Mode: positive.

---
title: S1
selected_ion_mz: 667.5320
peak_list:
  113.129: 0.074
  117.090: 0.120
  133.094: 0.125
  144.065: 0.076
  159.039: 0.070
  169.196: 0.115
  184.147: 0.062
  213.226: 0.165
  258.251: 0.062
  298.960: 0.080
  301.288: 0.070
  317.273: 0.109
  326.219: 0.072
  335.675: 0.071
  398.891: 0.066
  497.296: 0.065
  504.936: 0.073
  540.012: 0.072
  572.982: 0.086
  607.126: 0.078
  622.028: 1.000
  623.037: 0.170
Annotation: By mass alone: 169.196 C12H25+, 144.065 C6H10NO3+. tR 716 s.

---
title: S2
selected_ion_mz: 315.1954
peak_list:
  91.055: 0.073  # C7H7+
  129.065: 0.060
  136.929: 0.072
  145.065: 0.123  # C10H9O+ loss of C10H18O2
  145.099: 0.076  # C11H13+ loss of C9H14O3
  147.077: 0.158
  157.064: 0.256  # C11H9O+ loss of C9H18O2
  158.854: 0.061
  159.079: 0.059  # C11H11O+ loss of C9H16O2
  171.082: 0.155
  172.088: 0.067
  187.111: 1.000  # C13H15O+ loss of C7H12O2
  188.114: 0.156
  201.128: 0.066  # C14H17O+ loss of C6H10O2
  205.942: 0.058
  207.030: 0.074
  211.129: 0.066
  211.851: 0.061
  213.124: 0.193
  214.129: 0.067
  227.139: 0.099
  315.194: 0.215  # C20H27O3+ precursor
Annotation: [M+H]+ of C20H26O3; probably CC(C)c1ccc2c(c1)C(=O)CC1C(C)(C(=O)O)CCCC21C or a near isomer. Class: Prenol lipids. tR 505 s.
Structure candidates for C20H26O3 [M+H]+, most likely first: CC(C)c1ccc2c(c1)C(=O)CC1C(C)(C(=O)O)CCCC21C, p=47% | CCc1c(C)ccc2c1C(=O)CC1C(C)(C(=O)O)CCCC21C, p=5% | something else, p=48%

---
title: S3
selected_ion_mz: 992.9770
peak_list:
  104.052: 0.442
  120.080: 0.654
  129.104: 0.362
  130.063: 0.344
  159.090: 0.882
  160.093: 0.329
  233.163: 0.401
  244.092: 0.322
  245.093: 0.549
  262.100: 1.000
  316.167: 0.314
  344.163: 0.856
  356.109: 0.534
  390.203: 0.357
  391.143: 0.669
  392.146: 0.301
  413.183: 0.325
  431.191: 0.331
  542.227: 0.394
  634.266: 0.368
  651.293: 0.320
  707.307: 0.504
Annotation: By mass alone: 120.080 C8H10N+. Possible markers: 120.080 (phenylalanine immonium). tR 414 s.

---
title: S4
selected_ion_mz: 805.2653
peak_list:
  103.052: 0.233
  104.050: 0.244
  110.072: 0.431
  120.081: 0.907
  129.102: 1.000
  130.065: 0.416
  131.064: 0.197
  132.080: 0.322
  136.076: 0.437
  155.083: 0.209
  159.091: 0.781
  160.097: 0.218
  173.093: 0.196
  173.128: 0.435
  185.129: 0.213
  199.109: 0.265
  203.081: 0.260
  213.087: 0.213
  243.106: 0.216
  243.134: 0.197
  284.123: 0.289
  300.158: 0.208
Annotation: By mass alone: 130.065 C9H8N+, 120.081 C8H10N+, 104.050 C7H6N+. Possible markers: 130.065 (indole methylene), 120.081 (phenylalanine immonium). tR 428 s.

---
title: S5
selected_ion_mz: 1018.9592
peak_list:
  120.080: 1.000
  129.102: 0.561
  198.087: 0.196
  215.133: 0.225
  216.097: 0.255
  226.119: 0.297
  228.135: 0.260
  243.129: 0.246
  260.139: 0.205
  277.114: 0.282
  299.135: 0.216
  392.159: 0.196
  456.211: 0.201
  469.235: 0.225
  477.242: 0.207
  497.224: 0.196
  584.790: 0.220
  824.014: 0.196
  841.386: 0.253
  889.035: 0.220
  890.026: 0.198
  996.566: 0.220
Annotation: No annotation. tR 401 s.

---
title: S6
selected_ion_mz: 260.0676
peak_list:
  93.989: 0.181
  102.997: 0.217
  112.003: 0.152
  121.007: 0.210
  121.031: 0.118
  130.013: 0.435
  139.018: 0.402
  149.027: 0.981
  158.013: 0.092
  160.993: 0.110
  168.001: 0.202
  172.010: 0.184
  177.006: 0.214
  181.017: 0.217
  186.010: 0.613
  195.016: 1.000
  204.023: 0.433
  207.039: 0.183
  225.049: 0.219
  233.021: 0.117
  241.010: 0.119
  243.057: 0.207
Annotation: By mass alone: 112.003 C4H2NO3+. tR 407 s.

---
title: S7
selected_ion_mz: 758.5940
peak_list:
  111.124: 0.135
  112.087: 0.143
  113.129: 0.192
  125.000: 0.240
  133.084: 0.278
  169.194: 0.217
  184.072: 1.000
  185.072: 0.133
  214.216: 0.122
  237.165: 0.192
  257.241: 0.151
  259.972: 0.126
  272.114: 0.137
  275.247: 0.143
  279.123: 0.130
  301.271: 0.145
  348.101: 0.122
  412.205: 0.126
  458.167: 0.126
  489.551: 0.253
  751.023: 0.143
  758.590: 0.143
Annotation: By mass alone: 169.194 C12H25+. tR 676 s.

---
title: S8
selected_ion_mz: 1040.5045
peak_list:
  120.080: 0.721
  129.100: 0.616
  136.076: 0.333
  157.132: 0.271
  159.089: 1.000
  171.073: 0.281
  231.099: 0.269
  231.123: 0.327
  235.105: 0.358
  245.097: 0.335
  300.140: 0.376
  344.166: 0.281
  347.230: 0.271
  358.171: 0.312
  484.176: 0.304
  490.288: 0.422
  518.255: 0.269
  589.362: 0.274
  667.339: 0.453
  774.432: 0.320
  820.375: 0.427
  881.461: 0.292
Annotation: By mass alone: 120.080 C8H10N+. Possible markers: 120.080 (phenylalanine immonium). tR 449 s.

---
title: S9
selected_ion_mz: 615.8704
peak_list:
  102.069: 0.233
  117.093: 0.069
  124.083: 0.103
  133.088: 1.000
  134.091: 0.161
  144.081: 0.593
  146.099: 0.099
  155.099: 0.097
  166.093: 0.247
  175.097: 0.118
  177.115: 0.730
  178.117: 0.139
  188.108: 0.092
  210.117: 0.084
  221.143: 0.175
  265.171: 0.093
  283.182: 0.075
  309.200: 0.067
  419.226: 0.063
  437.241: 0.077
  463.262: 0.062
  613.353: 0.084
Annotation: By mass alone: 144.081 C10H10N+. tR 304 s.

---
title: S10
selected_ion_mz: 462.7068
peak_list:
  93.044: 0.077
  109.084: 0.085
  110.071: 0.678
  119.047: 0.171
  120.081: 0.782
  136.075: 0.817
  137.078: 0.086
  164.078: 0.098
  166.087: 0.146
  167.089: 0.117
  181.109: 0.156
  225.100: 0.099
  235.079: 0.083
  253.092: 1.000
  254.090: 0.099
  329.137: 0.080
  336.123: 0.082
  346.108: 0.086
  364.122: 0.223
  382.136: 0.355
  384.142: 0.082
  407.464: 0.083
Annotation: By mass alone: 120.081 C8H10N+. Possible markers: 120.081 (phenylalanine immonium). tR 252 s.

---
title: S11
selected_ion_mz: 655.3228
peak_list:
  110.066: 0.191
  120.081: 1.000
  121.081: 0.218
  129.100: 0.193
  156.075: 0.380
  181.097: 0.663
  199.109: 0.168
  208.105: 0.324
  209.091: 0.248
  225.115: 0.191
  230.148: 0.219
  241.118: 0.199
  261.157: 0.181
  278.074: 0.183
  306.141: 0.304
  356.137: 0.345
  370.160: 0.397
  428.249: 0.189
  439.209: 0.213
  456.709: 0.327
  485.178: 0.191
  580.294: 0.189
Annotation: Precursor loses C2H5NO2 to 580.294. By mass alone: 120.081 C8H10N+. Possible markers: 120.081 (phenylalanine immonium). tR 256 s.

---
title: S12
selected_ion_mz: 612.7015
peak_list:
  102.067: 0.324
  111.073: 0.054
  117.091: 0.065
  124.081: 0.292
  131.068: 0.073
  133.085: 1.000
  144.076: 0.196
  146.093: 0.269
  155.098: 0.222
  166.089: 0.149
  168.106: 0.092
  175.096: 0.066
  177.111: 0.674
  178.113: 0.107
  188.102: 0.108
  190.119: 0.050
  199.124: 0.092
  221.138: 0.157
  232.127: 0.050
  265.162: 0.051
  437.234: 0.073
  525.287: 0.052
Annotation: By mass alone: 144.076 C5H10N3O2+, 117.091 C6H13O2+. tR 335 s.

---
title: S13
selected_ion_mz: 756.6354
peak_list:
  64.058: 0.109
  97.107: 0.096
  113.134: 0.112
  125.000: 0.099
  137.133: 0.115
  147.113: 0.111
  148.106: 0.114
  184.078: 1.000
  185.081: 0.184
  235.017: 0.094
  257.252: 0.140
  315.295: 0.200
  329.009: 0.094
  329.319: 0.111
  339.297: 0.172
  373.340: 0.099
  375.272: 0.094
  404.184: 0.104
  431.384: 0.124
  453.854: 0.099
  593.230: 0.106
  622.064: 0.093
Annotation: By mass alone: 137.133 C10H17+. tR 758 s.

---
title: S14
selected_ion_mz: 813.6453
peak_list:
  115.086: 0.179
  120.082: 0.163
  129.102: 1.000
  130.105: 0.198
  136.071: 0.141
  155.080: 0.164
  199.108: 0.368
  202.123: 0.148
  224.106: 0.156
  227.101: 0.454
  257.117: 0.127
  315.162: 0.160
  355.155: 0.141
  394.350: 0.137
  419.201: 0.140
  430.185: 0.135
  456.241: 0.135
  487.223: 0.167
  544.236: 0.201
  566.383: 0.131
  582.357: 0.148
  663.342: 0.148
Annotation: By mass alone: 115.086 C5H11N2O+. tR 289 s.

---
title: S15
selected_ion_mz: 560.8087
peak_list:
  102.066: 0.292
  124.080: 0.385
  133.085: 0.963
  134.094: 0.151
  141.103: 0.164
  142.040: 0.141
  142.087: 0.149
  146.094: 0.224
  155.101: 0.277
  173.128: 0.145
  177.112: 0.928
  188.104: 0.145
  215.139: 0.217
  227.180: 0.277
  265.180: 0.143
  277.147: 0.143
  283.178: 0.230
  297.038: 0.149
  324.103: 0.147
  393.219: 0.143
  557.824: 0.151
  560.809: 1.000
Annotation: By mass alone: 142.087 C7H12NO2+, 141.103 C7H13N2O+. tR 295 s.

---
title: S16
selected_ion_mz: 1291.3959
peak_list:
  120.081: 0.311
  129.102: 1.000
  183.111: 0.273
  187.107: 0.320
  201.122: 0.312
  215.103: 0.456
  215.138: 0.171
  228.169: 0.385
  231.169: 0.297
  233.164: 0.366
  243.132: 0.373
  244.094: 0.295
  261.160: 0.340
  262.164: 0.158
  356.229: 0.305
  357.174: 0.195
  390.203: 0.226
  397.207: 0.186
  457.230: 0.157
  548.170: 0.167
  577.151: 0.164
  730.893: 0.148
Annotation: By mass alone: 120.081 C8H10N+. Possible markers: 120.081 (phenylalanine immonium). tR 393 s.

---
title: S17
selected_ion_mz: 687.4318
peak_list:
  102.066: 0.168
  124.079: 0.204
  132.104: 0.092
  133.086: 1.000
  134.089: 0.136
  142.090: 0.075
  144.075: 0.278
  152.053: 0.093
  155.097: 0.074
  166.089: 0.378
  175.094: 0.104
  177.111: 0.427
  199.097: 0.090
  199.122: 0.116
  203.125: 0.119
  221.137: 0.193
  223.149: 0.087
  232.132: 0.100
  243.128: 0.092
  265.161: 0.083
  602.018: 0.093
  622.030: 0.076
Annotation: By mass alone: 144.075 C5H10N3O2+. tR 313 s.

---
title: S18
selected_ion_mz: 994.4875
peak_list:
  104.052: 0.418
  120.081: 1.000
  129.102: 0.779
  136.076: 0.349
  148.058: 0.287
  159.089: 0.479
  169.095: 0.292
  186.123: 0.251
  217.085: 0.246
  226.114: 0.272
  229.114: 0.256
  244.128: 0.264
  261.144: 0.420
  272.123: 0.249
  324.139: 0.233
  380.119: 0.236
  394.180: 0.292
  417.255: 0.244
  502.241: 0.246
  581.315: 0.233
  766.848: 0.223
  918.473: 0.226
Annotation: By mass alone: 136.076 C8H10NO+, 120.081 C8H10N+. Possible markers: 136.076 (tyrosine immonium), 120.081 (phenylalanine immonium). tR 359 s.

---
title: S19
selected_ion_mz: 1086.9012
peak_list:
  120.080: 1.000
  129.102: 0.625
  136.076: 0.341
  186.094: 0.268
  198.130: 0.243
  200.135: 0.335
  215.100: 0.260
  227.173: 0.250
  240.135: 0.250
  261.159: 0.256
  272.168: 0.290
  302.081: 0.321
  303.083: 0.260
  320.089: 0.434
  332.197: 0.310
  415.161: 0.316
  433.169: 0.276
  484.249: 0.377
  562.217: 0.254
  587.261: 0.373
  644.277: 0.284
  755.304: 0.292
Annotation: By mass alone: 120.080 C8H10N+. Possible markers: 120.080 (phenylalanine immonium). tR 460 s.

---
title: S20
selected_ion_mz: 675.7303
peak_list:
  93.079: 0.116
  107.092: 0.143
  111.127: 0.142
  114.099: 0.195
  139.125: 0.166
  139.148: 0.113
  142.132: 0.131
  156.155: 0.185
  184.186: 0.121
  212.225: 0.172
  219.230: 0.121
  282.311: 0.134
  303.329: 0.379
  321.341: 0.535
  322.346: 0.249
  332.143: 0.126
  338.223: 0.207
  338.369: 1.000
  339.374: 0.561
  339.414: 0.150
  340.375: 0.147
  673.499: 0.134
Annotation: The ion at 338.369 would be the monomer if this is a proton-bound dimer. By mass alone: 142.132 C7H16N3+, 139.148 C10H19+. tR 748 s.

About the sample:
Organism: Homo sapiens
Instrument: maXis
Sample: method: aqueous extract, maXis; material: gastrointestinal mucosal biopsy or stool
Title: Human dataset
